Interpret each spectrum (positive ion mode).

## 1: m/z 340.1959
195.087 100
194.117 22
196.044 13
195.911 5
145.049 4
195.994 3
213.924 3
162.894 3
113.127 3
Candidate ion formulas, none certain: C14H30NO8+ (69% of fragment height). If right, neutral C14H26O8, [M+NH4]+. If C14H30NO8+: peaks explained: 196.044 C5H10NO7+, 195.087 C7H15O6+, 194.117 C11H16NO2+, 145.049 C6H9O4+.

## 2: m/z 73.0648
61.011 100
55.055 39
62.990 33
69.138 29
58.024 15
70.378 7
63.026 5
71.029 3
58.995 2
Likely formula C4H8O ([M+H]+, ion C4H9O+).

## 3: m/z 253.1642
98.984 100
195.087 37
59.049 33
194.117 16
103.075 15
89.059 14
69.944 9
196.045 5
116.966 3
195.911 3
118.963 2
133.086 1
The ion is C11H25O6+. Much of the strong signal is not assigned to this ion.

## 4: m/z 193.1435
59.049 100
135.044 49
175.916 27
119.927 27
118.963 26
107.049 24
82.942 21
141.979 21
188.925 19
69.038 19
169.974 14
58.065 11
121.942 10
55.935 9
Tentative composition C9H21O4+. Much of the strong signal is not assigned to this ion.

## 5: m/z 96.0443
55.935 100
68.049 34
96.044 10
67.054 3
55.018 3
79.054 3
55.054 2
Likely formula C5H5NO ([M+H]+, ion C5H6NO+). Much of the strong signal is not assigned to this ion.

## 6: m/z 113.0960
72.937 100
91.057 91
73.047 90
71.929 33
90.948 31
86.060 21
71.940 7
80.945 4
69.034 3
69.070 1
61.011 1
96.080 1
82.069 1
Tentative composition C7H13O+. This spectrum alone may not be enough to confirm it. Much of the strong signal is not assigned to this ion.

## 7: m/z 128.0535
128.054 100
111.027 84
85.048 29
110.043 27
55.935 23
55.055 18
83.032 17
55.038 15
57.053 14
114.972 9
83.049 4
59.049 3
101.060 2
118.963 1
Mass differences fit NH3 to 111.027, H2O to 110.043, HNCO to 85.048, CH3NO to 83.032. By mass alone: 55.055 C4H7+.

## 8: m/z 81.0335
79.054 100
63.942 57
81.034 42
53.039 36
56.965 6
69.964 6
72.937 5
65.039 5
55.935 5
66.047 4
Tentative composition C5H5O+. This spectrum alone may not be enough to confirm it. Much of the strong signal is not assigned to this ion.

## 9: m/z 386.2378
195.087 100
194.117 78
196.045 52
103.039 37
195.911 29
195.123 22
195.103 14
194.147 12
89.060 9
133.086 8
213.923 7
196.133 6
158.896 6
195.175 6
By mass alone: 133.086 C6H13O3+, 103.039 C4H7O3+, 89.060 C4H9O2+.

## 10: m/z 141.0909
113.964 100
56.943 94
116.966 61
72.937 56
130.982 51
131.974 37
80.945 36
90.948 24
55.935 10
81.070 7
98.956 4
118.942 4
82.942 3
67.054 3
Likely inorganic or metal-containing ion.

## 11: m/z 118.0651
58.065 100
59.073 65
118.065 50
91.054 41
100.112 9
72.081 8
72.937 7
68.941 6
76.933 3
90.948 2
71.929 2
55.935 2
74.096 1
Tentative composition C8H8N+. This spectrum alone may not be enough to confirm it.

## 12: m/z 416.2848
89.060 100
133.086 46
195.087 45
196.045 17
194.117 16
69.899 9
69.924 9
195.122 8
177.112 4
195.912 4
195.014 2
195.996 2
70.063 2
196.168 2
By mass alone: 133.086 C6H13O3+, 89.060 C4H9O2+. Often a marker: 133.086 (polyethylene glycol unit), 89.060 (polyethylene glycol unit); isomers are possible.

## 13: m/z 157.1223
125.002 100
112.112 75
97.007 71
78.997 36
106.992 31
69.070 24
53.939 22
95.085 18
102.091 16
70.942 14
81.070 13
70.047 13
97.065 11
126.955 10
Likely formula C9H16O2 ([M+H]+, ion C9H17O2+). Much of the strong signal is not assigned to this ion.

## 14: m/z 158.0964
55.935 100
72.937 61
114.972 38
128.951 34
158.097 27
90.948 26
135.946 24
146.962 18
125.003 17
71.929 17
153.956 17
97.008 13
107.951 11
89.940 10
Tentative composition C11H12N+. This spectrum alone may not be enough to confirm it. Much of the strong signal is not assigned to this ion.

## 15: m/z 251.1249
251.124 100 C12H20NaO4+ precursor
183.098 39 C8H16NaO3+ (C4H4O lost)
98.984 21
78.941 5
74.954 4
59.942 4
86.937 4
229.910 3
Tentative composition C12H20NaO4+.

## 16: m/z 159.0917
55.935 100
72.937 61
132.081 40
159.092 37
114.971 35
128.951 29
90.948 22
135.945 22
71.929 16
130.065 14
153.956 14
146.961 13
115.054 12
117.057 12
Tentative composition C10H11N2+. Much of the strong signal is not assigned to this ion.

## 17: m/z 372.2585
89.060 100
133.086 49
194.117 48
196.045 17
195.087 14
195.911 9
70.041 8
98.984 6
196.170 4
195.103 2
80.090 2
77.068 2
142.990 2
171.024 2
By mass alone: 133.086 C6H13O3+, 89.060 C4H9O2+. Often a marker: 133.086 (polyethylene glycol unit), 89.060 (polyethylene glycol unit); isomers are possible.

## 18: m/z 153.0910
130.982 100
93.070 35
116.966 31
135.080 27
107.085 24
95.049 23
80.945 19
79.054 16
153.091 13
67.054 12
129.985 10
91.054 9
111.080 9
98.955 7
The ion is C9H13O2+. Much of the strong signal is not assigned to this ion.

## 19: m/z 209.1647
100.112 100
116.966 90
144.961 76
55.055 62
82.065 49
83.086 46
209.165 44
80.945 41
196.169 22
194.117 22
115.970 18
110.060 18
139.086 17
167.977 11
Tentative composition C12H21N2O+.

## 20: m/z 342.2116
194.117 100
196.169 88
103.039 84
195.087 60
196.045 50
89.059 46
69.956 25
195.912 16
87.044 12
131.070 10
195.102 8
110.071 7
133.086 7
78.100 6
By mass alone: 133.086 C6H13O3+, 110.071 C5H8N3+, 103.039 C4H7O3+, 89.059 C4H9O2+, 87.044 C4H7O2+. Often a marker: 89.059 (polyethylene glycol unit); isomers are possible. Candidate ion formulas, none certain: C14H32NO8+ (67% of fragment height).

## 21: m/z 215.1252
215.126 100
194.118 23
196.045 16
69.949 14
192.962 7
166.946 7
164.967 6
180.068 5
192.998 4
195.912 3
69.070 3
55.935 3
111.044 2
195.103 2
Unassigned.

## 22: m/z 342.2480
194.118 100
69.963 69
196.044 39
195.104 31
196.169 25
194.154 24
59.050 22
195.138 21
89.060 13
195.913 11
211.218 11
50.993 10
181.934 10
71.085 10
By mass alone: 89.060 C4H9O2+, 71.085 C5H11+, 59.050 C3H7O+.

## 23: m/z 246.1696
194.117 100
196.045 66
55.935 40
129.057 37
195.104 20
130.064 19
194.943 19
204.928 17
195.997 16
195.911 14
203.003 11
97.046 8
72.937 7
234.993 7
Tentative composition C12H24NO4+. Much of the strong signal is not assigned to this ion.

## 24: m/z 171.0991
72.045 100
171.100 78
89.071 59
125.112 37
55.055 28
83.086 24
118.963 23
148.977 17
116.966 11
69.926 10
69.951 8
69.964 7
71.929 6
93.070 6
Unknown.

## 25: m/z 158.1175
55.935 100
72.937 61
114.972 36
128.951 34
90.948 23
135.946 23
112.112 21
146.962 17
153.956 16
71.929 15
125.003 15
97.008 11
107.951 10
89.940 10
Tentative composition C8H16NO2+. This spectrum alone may not be enough to confirm it. Much of the strong signal is not assigned to this ion.

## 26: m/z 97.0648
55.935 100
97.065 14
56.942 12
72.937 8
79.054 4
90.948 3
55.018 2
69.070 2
Likely formula C6H8O ([M+H]+, ion C6H9O+). Much of the strong signal is not assigned to this ion.

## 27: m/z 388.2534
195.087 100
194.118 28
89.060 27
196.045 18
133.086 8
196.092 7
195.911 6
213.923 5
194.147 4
Tentative composition C16H38NO9+.

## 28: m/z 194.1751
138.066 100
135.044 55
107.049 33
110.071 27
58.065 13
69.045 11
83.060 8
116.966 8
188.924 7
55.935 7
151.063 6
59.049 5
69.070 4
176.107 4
Tentative composition C9H24NO3+. This spectrum alone may not be enough to confirm it. Much of the strong signal is not assigned to this ion.

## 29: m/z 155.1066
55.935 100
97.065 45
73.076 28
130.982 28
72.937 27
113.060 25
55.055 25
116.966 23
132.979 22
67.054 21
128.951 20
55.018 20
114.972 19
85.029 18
Likely formula C9H14O2 ([M+H]+, ion C9H15O2+). Much of the strong signal is not assigned to this ion.
